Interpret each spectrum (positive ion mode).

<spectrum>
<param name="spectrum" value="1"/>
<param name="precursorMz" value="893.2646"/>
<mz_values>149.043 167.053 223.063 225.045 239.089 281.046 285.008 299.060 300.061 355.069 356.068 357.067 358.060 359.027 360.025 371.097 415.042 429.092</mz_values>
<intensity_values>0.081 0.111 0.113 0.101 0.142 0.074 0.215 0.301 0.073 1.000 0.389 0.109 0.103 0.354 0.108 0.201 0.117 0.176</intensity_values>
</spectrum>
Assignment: Reads as siloxane background ion. Confidence 0.95. RT 10.1 min.

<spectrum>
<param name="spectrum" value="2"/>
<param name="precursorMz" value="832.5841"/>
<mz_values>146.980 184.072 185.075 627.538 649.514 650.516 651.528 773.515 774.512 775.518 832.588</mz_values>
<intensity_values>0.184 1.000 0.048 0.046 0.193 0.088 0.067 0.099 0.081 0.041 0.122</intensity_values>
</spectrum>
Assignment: Best ion formula, uncertain: C46H84NNaO8P+. Likely class: Glycerophospholipids. Confidence 0.61. RT 9.9 min.
Peaks:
832.588: precursor
775.518: C43H77NaO8P+ loss of C3H7N
146.980: C2H5NaO4P+

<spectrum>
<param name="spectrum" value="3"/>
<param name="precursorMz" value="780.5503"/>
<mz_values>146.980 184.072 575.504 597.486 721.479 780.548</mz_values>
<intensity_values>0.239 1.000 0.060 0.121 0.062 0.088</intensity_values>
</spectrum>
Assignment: Best ion formula, uncertain: C42H80NNaO8P+. Likely class: Glycerophospholipids. Confidence 0.62. RT 6.5 min.
Peaks:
780.548: precursor
721.479: C39H71NaO8P+ loss of C3H9N
146.980: C2H5NaO4P+

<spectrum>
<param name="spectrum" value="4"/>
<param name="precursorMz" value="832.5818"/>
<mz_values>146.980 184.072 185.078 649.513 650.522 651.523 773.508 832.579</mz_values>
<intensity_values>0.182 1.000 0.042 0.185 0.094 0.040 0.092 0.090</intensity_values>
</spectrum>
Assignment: Best ion formula, uncertain: C46H84NNaO8P+. Likely class: Glycerophospholipids. Confidence 0.61. RT 9.4 min.
Peaks:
832.579: precursor
773.508: C43H75NaO8P+ loss of C3H9N
146.980: C2H5NaO4P+

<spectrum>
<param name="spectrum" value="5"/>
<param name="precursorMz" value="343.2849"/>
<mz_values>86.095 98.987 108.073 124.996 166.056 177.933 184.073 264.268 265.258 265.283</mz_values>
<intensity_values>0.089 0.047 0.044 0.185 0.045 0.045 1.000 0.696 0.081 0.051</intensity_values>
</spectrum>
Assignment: Formula candidates: C21H35N4+ (54% of fragment height). By mass alone: 86.095 C5H12N+. RT 8.1 min.

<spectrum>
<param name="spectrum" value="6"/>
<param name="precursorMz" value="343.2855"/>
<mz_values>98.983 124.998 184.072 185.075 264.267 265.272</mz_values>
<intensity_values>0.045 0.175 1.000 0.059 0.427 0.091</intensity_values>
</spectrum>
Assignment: Formula candidates: C21H35N4+ (55% of fragment height). RT 8.3 min.

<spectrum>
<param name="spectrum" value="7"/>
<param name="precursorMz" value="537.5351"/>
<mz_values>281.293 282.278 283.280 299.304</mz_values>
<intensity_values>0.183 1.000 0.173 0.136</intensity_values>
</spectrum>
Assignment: Tentatively N-[2-(hexadecanoylamino)ethyl]hexadecanamide, CCCCCCCCCCCCCCCC(=O)NCCNC(=O)CCCCCCCCCCCCCCC or a related isomer (C34H68N2O2, [M+H]+). Likely class: Fatty Acyls. Confidence 0.68. RT 9.8 min.
Ranked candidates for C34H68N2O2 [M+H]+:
N-[2-(hexadecanoylamino)ethyl]hexadecanamide, CCCCCCCCCCCCCCCC(=O)NCCNC(=O)CCCCCCCCCCCCCCC: 0.68
not listed: 0.32
Peaks:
299.304: C18H39N2O+
282.278: C18H36NO+
281.293: C18H37N2+

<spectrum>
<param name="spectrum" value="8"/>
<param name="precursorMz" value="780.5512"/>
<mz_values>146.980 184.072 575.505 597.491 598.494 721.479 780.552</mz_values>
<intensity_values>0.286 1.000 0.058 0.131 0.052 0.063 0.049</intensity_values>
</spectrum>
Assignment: Best ion formula, uncertain: C42H80NNaO8P+. Likely class: Glycerophospholipids. Confidence 0.62. RT 6.1 min.
Peaks:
780.552: precursor
721.479: C39H71NaO8P+ loss of C3H9N
575.505: C37H67O4+
146.980: C2H5NaO4P+

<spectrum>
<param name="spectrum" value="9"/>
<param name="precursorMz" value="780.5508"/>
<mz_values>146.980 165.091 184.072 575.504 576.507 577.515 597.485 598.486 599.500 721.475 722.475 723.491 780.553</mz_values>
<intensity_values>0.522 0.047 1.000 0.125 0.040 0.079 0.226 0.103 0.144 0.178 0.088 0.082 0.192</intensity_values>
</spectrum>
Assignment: Best ion formula, uncertain: C42H80NNaO8P+. Likely class: Glycerophospholipids. Confidence 0.62. RT 10.0 min.
Peaks:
780.553: precursor
723.491: C39H73NaO8P+ loss of C3H7N
722.475: C38H70NNaO8P+ loss of C4H10
721.475: C39H71NaO8P+ loss of C3H9N
165.091: C10H13O2+
146.980: C2H5NaO4P+

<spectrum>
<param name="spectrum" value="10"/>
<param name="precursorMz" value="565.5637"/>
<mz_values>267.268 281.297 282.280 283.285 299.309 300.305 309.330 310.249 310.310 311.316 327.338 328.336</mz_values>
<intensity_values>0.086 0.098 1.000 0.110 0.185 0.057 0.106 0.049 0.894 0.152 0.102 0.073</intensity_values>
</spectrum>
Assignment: [M+H]+ of C36H72N2O2; probably N-[2-(hexadecanoylamino)ethyl]octadecanamide, CCCCCCCCCCCCCCCCCC(=O)NCCNC(=O)CCCCCCCCCCCCCCC or a near isomer. Likely class: Fatty Acyls. Confidence 0.73. RT 10.3 min.
Ranked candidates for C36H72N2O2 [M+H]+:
N-[2-(hexadecanoylamino)ethyl]octadecanamide, CCCCCCCCCCCCCCCCCC(=O)NCCNC(=O)CCCCCCCCCCCCCCC: 0.73
not listed: 0.27
Peaks:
327.338: C20H43N2O+
310.310: C20H40NO+
282.280: C18H36NO+
281.297: C18H37N2+
267.268: C18H35O+

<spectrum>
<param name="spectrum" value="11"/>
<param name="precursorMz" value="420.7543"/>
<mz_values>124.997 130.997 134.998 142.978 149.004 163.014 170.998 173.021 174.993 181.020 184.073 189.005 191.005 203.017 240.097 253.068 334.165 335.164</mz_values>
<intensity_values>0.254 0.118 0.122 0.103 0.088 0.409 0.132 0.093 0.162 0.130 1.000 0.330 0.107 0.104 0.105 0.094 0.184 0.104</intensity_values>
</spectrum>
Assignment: Unknown. RT 8.0 min.

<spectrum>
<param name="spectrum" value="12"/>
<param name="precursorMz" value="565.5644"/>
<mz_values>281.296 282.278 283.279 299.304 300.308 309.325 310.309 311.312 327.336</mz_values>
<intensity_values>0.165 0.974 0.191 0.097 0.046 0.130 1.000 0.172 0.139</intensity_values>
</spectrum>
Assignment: [M+H]+ of C36H72N2O2; probably N-[2-(hexadecanoylamino)ethyl]octadecanamide, CCCCCCCCCCCCCCCCCC(=O)NCCNC(=O)CCCCCCCCCCCCCCC or a near isomer. Likely class: Fatty Acyls. Confidence 0.73. RT 10.4 min.
Ranked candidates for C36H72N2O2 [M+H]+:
N-[2-(hexadecanoylamino)ethyl]octadecanamide, CCCCCCCCCCCCCCCCCC(=O)NCCNC(=O)CCCCCCCCCCCCCCC: 0.73
not listed: 0.27
Peaks:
327.336: C20H43N2O+
310.309: C20H40NO+
309.325: C20H41N2+
299.304: C18H39N2O+
282.278: C18H36NO+
281.296: C18H37N2+

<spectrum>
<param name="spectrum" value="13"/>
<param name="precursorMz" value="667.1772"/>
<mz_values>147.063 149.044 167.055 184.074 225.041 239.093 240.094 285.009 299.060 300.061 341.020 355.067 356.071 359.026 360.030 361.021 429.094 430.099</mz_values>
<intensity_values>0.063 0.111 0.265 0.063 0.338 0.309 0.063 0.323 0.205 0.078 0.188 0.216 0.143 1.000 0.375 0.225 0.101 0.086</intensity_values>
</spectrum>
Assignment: Reads as siloxane background ion. Confidence 0.95. RT 9.3 min.

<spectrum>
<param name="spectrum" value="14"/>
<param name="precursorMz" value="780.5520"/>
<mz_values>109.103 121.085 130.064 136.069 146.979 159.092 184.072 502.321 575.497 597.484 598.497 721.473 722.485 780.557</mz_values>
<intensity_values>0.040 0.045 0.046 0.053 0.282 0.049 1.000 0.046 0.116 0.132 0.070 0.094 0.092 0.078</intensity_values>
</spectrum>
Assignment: Best ion formula, uncertain: C42H80NNaO8P+. Likely class: Glycerophospholipids. Confidence 0.62. RT 5.8 min.
Peaks:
780.557: precursor
721.473: C39H71NaO8P+ loss of C3H9N
502.321: C24H50NNaO6P+
121.085: C5H13O3+

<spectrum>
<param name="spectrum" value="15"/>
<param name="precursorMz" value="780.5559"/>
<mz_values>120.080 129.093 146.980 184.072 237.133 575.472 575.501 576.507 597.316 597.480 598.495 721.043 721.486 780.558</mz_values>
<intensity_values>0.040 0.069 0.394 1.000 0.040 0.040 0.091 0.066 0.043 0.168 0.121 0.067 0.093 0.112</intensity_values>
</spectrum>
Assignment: Tentatively the lipid PC 36:5 (C44H78NO8P, [M+H]+). Confidence 0.56. RT 5.6 min.
Peaks:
780.558: precursor
575.501: C37H67O4+
120.080: C8H10N+

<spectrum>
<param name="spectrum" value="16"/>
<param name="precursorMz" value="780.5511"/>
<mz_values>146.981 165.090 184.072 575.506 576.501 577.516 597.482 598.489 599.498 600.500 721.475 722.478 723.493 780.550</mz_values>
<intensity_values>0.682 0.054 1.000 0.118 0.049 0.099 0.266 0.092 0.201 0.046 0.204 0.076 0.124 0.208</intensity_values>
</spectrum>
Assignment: Best ion formula, uncertain: C42H80NNaO8P+. Likely class: Glycerophospholipids. Confidence 0.62. RT 10.1 min.
Peaks:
780.550: precursor
723.493: C39H73NaO8P+ loss of C3H7N
721.475: C39H71NaO8P+ loss of C3H9N
575.506: C37H67O4+
165.090: C10H13O2+
146.981: C2H5NaO4P+

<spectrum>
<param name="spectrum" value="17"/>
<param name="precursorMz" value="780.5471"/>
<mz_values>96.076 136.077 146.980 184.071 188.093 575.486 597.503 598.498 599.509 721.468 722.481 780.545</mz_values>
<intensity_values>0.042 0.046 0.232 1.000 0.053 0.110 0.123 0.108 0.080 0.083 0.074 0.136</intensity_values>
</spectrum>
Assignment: Best ion formula, uncertain: C42H80NNaO8P+. Likely class: Glycerophospholipids. Confidence 0.62. RT 5.7 min.
Peaks:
780.545: precursor
721.468: C39H71NaO8P+ loss of C3H9N
146.980: C2H5NaO4P+

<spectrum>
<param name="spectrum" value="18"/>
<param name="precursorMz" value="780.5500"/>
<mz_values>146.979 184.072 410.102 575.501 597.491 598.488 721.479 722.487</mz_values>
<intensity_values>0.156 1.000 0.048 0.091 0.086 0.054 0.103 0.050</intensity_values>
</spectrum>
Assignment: Best ion formula, uncertain: C42H80NNaO8P+. Likely class: Glycerophospholipids. Confidence 0.62. RT 5.6 min.
Peaks:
721.479: C39H71NaO8P+ loss of C3H9N

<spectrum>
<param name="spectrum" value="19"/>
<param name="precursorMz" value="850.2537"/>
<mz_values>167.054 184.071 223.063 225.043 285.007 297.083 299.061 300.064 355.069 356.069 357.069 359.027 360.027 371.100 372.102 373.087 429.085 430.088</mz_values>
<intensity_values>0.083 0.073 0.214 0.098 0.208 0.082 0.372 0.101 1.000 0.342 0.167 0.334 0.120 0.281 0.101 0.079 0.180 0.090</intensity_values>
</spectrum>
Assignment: Reads as siloxane background ion. Confidence 0.95. RT 10.0 min.

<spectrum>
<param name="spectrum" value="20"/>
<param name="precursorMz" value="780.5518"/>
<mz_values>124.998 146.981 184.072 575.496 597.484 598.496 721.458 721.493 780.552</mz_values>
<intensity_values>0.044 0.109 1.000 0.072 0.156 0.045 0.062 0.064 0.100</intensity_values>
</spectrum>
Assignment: Best ion formula, uncertain: C42H80NNaO8P+. Likely class: Glycerophospholipids. Confidence 0.62. RT 5.7 min.
Peaks:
780.552: precursor
146.981: C2H5NaO4P+

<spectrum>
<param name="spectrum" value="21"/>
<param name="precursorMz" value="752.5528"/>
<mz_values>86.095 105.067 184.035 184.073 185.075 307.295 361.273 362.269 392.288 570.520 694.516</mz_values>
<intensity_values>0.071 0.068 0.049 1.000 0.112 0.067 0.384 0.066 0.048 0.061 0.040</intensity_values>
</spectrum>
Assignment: Ion formula C43H79NO7P+; adduct and structure open. Likely class: Glycerophospholipids. A better scan would help confirm this. Confidence 0.93. RT 7.6 min.
Peaks:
694.516: C40H73NO6P+ loss of C3H6O
392.288: C20H43NO4P+
362.269: C22H36NO3+
361.273: C23H37O3+
184.035: C4H11NO5P+
86.095: C5H12N+

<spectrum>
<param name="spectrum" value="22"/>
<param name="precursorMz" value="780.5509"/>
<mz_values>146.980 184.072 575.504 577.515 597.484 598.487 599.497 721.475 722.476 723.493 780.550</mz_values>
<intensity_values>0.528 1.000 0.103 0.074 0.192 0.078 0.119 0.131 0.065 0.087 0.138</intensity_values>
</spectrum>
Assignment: Best ion formula, uncertain: C42H80NNaO8P+. Likely class: Glycerophospholipids. Confidence 0.62. RT 10.0 min.
Peaks:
780.550: precursor
723.493: C39H73NaO8P+ loss of C3H7N
721.475: C39H71NaO8P+ loss of C3H9N
146.980: C2H5NaO4P+

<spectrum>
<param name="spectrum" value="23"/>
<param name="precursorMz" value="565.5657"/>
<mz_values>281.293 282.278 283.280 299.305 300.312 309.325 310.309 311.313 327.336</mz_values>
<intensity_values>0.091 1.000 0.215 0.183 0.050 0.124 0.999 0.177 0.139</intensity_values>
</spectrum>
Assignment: [M+H]+ of C36H72N2O2; probably N-[2-(hexadecanoylamino)ethyl]octadecanamide, CCCCCCCCCCCCCCCCCC(=O)NCCNC(=O)CCCCCCCCCCCCCCC or a near isomer. Likely class: Fatty Acyls. Confidence 0.73. RT 10.3 min.
Ranked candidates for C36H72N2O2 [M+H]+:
N-[2-(hexadecanoylamino)ethyl]octadecanamide, CCCCCCCCCCCCCCCCCC(=O)NCCNC(=O)CCCCCCCCCCCCCCC: 0.73
not listed: 0.27
Peaks:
327.336: C20H43N2O+
310.309: C20H40NO+
309.325: C20H41N2+
299.305: C18H39N2O+
282.278: C18H36NO+
281.293: C18H37N2+

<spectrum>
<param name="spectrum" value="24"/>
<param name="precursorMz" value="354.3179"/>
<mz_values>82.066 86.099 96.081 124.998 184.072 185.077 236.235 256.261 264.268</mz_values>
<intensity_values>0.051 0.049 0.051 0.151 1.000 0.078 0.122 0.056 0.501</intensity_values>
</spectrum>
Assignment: By mass alone: 96.081 C6H10N+, 82.066 C5H8N+. RT 8.6 min.

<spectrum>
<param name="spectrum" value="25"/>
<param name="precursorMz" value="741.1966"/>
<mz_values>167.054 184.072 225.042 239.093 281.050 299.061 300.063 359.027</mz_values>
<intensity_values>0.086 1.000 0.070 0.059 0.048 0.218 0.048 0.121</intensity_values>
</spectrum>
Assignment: Reads as siloxane background ion. Confidence 0.95. RT 9.7 min.

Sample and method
Instrument: maXis
This injection: run type: blank
Dataset: S aureus infection biomarkers
